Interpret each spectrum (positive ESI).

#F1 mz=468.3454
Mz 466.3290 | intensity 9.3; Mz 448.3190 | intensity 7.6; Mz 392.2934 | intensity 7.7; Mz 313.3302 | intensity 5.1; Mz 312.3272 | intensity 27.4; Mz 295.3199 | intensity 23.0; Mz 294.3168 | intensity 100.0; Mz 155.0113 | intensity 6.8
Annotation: Likely the lipid LPE O-18:0 (C23H50NO6P, [M+H]+). tR 7.3 min.

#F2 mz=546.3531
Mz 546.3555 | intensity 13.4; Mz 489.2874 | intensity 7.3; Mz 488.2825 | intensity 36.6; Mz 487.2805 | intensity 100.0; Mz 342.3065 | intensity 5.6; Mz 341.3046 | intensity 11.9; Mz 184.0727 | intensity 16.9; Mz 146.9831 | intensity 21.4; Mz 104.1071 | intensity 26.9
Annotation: Losses from the precursor: C3H9N to 487.2805. Tentatively the lipid LPC 18:0 (C26H54NO7P, [M+Na]+). tR 7.3 min.

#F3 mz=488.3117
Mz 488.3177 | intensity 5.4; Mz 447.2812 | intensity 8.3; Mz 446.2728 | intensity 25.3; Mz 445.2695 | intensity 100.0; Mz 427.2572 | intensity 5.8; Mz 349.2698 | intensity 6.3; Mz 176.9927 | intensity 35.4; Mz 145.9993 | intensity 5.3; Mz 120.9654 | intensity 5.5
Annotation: Fragment formulas: 445.2695 C21H43NaO6P+, 176.9927 C3H7NaO5P+. Likely the lipid LPE O-18:1 (C23H48NO6P, [M+Na]+). tR 7.3 min.

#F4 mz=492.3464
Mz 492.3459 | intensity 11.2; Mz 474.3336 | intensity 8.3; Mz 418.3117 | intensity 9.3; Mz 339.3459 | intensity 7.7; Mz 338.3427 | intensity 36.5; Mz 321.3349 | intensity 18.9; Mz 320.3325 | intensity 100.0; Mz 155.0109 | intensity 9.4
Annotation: Likely the lipid LPE O-20:2 (C25H50NO6P, [M+H]+). tR 7.4 min.

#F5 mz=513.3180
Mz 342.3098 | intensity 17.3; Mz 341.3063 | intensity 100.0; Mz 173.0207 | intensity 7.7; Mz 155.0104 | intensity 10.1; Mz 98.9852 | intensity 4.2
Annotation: Likely the lipid LPG 18:0 (C24H49O9P, [M+H]+). tR 7.5 min.

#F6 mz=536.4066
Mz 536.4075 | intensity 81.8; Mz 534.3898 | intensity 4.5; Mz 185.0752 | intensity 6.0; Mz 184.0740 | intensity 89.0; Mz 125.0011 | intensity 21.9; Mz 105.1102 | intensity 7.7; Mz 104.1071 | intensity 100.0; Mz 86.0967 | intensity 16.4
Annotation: Peaks explained: 184.0740 C5H15NO4P+, 104.1071 C5H14NO+. Tentatively the lipid LPC O-20:1 (C28H58NO6P, [M+H]+). tR 7.6 min.

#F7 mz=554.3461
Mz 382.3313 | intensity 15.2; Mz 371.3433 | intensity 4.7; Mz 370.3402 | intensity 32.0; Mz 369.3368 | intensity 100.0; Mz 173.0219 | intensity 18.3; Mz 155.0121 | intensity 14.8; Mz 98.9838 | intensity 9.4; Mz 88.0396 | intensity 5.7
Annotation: Peaks explained: 382.3313 C23H44NO3+, 369.3368 C23H45O3+, 173.0219 C3H10O6P+, 98.9838 H4O4P+, 88.0396 C3H6NO2+. Likely the lipid LPS 20:0 (C26H52NO9P, [M+H]+). tR 7.7 min.

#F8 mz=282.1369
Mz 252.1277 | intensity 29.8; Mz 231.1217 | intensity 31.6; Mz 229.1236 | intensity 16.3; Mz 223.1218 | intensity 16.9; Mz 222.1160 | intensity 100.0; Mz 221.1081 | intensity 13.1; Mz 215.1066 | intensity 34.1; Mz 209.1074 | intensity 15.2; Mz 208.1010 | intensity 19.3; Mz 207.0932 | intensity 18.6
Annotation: Losses from the precursor: CH2O to 252.1277, C2H4O2 to 222.1160. Formula: undetermined. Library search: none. tR 7.8 min.

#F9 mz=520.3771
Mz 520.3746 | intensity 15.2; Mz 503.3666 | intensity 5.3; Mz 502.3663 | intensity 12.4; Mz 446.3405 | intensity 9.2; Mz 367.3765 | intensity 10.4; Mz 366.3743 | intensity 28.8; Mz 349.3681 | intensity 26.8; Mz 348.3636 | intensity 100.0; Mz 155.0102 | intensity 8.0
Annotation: Losses from the precursor: H2O to 502.3663. Likely the lipid LPE O-22:2 (C27H54NO6P, [M+H]+). tR 8.0 min.

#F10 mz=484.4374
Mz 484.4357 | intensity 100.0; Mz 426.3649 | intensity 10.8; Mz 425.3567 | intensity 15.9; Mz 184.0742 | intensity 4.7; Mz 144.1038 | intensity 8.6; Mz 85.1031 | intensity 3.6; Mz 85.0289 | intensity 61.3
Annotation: Fragments with one fitting formula: 85.0289 C4H5O2+. Formula candidates: C29H58NO4+ 0.20. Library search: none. tR 8.3 min.

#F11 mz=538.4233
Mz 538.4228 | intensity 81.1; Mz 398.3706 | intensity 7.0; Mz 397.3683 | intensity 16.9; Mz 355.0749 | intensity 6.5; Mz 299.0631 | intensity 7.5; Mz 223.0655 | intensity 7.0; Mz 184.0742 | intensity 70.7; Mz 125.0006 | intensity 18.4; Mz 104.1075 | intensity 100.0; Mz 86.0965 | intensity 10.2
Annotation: Tentatively the lipid LPC O-20:0 (C28H60NO6P, [M+H]+). tR 8.4 min.

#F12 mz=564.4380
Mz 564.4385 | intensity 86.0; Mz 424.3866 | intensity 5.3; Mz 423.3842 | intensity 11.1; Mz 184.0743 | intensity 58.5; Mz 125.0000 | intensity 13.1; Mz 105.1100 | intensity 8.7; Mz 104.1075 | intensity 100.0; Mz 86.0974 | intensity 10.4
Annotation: Fragment formulas: 184.0743 C5H15NO4P+, 104.1075 C5H14NO+. Tentatively the lipid LPC O-22:1 (C30H62NO6P, [M+H]+). tR 8.5 min.

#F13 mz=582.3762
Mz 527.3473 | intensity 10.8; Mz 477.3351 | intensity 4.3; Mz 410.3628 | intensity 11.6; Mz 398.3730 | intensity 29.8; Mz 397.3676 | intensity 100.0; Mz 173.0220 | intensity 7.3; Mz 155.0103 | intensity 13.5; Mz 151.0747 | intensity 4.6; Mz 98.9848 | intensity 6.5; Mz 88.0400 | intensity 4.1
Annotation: Tentatively the lipid LPS 22:0 (C28H56NO9P, [M+H]+). tR 8.5 min.

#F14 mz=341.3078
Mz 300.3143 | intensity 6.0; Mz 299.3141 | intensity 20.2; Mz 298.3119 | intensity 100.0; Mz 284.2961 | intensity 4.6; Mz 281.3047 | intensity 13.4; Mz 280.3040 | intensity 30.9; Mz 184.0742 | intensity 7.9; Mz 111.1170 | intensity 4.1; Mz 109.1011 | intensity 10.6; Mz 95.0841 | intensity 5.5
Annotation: Best ion formula, uncertain: C21H41O3+. A better scan would help confirm this. Some main peaks are unassigned, so the spectrum may be mixed. tR 8.5 min.

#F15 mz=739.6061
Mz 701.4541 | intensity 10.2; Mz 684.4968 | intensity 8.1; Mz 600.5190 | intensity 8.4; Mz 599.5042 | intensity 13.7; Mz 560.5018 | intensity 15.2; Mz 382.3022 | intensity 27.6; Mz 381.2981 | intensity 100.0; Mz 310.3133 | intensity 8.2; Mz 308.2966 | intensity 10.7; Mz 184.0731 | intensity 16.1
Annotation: Best ion formula, uncertain: C42H84NaO8+. A better scan would help confirm this. tR 8.6 min.

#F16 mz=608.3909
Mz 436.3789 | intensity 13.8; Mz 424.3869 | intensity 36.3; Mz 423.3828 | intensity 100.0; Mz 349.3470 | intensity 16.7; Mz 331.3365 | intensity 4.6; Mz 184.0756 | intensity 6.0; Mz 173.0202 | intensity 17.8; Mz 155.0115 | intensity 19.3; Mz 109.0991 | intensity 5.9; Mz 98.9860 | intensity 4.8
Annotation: Tentatively the lipid LPS 24:1 (C30H58NO9P, [M+H]+). tR 8.6 min.

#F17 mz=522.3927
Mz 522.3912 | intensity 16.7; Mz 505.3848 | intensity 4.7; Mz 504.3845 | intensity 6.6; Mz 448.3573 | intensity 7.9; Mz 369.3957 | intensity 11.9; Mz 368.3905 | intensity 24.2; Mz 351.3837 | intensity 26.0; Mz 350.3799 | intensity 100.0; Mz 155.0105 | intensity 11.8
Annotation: Fragment formulas: 368.3905 C24H50NO+, 350.3799 C24H48N+. Tentatively the lipid LPE O-22:1 (C27H56NO6P, [M+H]+). tR 8.7 min.

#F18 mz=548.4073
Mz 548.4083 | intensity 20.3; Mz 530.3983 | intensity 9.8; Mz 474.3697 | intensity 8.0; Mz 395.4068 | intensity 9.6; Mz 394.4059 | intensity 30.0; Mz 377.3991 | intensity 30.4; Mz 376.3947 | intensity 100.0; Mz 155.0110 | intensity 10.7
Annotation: Likely the lipid LPE O-24:2 (C29H58NO6P, [M+H]+). tR 8.7 min.

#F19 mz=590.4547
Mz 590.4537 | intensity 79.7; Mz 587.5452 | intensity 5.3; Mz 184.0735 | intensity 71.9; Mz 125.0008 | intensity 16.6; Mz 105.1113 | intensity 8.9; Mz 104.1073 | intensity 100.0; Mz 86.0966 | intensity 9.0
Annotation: Tentatively the lipid LPC O-24:2 (C32H64NO6P, [M+H]+). tR 8.8 min.

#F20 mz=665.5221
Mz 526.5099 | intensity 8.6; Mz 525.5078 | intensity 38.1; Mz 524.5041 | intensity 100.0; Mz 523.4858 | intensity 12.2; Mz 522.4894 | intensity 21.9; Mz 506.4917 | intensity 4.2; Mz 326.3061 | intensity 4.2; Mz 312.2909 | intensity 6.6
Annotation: Losses from the precursor: C2H8NO4P to 524.5041. Main product ions: 524.5041 C33H66NO3+, 523.4858 C32H63N2O3+, 522.4894 C33H64NO3+, 506.4917 C33H64NO2+, 326.3061 C20H40NO2+, 312.2909 C19H38NO2+. Tentatively the lipid PE-Cer 33:0;O3 (C35H73N2O7P, [M+H]+). tR 8.8 min.

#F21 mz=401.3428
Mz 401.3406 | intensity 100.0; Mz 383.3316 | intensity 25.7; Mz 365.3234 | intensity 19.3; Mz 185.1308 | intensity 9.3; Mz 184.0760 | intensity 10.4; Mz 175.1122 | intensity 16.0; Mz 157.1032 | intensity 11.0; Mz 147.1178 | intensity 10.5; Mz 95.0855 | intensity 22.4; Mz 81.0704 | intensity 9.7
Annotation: Losses from the precursor: H2O to 383.3316, 2 H2O to 365.3234. Formula candidates: C27H45O2+ 0.94. If C27H45O2+: assigned ions: 383.3316 C27H43O+, 365.3234 C27H41+, 175.1122 C12H15O+, 147.1178 C11H15+, 95.0855 C7H11+, 81.0704 C6H9+. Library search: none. tR 8.9 min.

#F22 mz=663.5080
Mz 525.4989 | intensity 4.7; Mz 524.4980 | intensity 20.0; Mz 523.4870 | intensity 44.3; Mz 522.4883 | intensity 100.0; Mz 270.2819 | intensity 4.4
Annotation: Losses from the precursor: C2H8NO4P to 522.4883. Assigned ions: 523.4870 C32H63N2O3+, 522.4883 C33H64NO3+. Likely the lipid PE-Cer 33:1;O3 (C35H71N2O7P, [M+H]+). tR 8.9 min.

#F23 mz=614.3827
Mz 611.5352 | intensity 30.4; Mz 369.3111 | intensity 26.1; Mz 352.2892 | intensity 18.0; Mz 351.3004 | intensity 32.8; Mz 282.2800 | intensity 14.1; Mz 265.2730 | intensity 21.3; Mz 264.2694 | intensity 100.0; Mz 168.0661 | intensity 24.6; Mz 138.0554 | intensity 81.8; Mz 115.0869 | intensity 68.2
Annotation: Fragments with one fitting formula: 115.0869 C5H11N2O+. Formula: undetermined. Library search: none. tR 9.0 min.

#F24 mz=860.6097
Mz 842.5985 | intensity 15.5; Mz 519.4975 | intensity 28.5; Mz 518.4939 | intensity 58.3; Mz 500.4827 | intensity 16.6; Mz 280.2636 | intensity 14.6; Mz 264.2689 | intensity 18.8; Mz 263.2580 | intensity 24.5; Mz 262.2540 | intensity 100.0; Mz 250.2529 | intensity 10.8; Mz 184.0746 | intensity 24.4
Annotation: Losses from the precursor: H2O to 842.5985. Peaks explained: 842.5985 C46H84NO12+, 518.4939 C34H64NO2+, 500.4827 C34H62NO+, 280.2636 C18H34NO+, 264.2689 C18H34N+, 262.2540 C18H32N+. Tentatively the lipid Hex2Cer 34:2;O2 (C46H85NO13, [M+H]+). tR 9.0 min.

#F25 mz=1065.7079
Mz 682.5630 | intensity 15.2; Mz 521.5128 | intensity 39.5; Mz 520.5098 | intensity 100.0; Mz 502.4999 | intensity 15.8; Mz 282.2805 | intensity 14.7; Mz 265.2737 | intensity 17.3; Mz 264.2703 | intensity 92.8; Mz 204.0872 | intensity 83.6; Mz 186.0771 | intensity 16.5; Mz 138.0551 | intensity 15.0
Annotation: Peaks explained: 502.4999 C34H64NO+, 264.2703 C18H34N+, 204.0872 C8H14NO5+, 186.0771 C8H12NO4+. Ion formula C54H101N2O18+; adduct and structure open. Likely class: Sphingolipids. tR 9.1 min.

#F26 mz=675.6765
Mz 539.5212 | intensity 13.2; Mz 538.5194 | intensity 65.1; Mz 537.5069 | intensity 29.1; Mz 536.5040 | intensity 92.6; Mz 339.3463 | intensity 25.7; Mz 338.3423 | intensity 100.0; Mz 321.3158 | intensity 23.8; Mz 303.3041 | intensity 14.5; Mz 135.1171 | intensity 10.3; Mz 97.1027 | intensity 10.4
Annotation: Ion formula C44H87N2O2+; adduct and structure open. Another ion of the same compound would help confirm this. Some main peaks are unassigned, so the spectrum may be mixed. tR 9.2 min.

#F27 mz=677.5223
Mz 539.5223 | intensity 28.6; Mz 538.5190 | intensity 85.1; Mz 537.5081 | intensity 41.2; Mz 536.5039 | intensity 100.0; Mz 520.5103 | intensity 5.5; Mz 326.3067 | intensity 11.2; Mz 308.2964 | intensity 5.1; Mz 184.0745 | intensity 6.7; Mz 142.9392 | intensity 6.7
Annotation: Losses from the precursor: C2H8NO4P to 536.5039. Peaks explained: 538.5190 C34H68NO3+, 536.5039 C34H66NO3+, 520.5103 C34H66NO2+, 326.3067 C20H40NO2+, 308.2964 C20H38NO+, 184.0745 C5H15NO4P+. Best ion formula, uncertain: C36H74N2O7P+. tR 9.4 min.

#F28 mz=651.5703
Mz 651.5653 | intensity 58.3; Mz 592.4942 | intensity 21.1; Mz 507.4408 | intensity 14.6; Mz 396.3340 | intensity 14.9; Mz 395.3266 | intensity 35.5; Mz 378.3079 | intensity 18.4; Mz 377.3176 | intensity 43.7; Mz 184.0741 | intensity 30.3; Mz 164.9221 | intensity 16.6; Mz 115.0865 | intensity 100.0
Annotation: Losses from the precursor: C3H9N to 592.4942. Fragments with one fitting formula: 115.0865 C5H11N2O+. Formula: undetermined. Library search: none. tR 9.4 min.

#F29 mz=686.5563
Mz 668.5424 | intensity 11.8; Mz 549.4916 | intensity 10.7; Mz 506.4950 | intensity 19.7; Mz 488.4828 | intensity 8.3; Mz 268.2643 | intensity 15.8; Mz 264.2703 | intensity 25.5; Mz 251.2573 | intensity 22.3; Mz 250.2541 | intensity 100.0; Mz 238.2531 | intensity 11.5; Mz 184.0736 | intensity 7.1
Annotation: Losses from the precursor: C6H12O6 to 506.4950. Tentatively the lipid HexCer 33:1;O2 (C39H75NO8, [M+H]+). tR 9.5 min.

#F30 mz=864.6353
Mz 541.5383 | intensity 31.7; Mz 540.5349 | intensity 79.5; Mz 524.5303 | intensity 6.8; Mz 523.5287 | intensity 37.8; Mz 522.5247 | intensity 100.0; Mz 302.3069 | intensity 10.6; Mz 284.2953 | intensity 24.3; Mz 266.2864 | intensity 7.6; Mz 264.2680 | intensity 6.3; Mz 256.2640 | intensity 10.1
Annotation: Losses from the precursor: C12H20O10 to 540.5349. Assigned ions: 540.5349 C34H70NO3+, 522.5247 C34H68NO2+, 302.3069 C18H40NO2+, 284.2953 C18H38NO+, 266.2864 C18H36N+, 256.2640 C16H34NO+. Tentatively the lipid Hex2Cer 34:0;O2 (C46H89NO13, [M+H]+). tR 9.6 min.

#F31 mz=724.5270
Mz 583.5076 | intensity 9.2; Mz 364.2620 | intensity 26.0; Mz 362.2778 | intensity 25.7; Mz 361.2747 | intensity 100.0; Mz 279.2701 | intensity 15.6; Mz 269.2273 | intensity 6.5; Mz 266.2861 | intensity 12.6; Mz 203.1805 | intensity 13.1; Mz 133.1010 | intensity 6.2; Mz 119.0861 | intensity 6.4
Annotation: Tentatively the lipid PE O-36:5 (C41H74NO7P, [M+H]+). tR 9.7 min.

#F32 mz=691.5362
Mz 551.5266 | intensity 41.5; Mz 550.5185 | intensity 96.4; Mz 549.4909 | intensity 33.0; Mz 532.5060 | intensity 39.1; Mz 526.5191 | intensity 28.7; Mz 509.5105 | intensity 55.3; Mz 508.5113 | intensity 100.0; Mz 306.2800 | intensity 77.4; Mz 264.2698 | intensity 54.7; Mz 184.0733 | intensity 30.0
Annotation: Losses from the precursor: C2H8NO4P to 550.5185. Best ion formula, uncertain: C37H76N2O7P+. A better scan would help confirm this. tR 9.7 min.

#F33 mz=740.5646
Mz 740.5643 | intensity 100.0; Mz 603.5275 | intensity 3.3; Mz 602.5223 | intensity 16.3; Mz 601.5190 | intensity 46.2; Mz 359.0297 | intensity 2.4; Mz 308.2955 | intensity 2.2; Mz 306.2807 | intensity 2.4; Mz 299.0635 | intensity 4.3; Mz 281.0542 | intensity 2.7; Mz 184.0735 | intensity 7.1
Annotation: Tentatively the lipid PC O-34:4 (C42H78NO7P, [M+H]+). A better scan would help confirm this. tR 9.8 min.

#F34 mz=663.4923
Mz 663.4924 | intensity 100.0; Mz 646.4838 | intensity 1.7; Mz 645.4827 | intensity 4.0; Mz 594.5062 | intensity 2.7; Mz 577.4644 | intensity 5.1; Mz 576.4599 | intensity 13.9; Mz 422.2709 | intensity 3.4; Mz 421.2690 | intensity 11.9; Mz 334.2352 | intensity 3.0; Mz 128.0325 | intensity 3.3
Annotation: Losses from the precursor: H2O to 645.4827. Fragments: 645.4827 C36H66N2NaO6+, 421.2690 C21H38N2NaO5+, 334.2352 C18H33NNaO3+, 128.0325 C3H7NNaO3+. [M+Na]+ of C36H68N2O7; a weak lead is Topostin D (D640), CCCCCCCCCCCCCC(CC(=O)NCC(=O)NC(CO)C(=O)O)OC(=O)CCCCCCCCCCCC(C)C or something close to it. Likely class: Carboxylic acids and derivatives. tR 9.9 min.
Structure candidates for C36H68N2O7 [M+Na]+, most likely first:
  CC(C)CCCCCCCCCCCC(=O)OC(CCCCCCCCCCC(C)C)CC(=O)NCC(=O)NC(CO)C(=O)O (30%)
  Topostin D (D640), CCCCCCCCCCCCCC(CC(=O)NCC(=O)NC(CO)C(=O)O)OC(=O)CCCCCCCCCCCC(C)C (11%)
  NAGlySer 15:0/16:0, CCCCCCCCCCCCCCC(=O)OC(CCCCCCCC)CCCCCCC(=O)NCC(=O)NC(CO)C(=O)O (4%)
  CC(C)CCCCCCCCCCCC(CC(=O)NCC(=O)NC(CO)C(=O)O)OC(=O)CCCCCCCCCCC(C)C (in silico) (3%)
  none of these (52%)

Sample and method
Source: Homo sapiens
Instrument: maXis
Study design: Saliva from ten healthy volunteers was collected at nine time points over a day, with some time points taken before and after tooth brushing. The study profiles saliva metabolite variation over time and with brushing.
Sample metadata: treatment: before tooth brushing; extract: methanol; time: time point 1; material: saliva; method: Vials
Study: SEED - Saliva Metabolomics
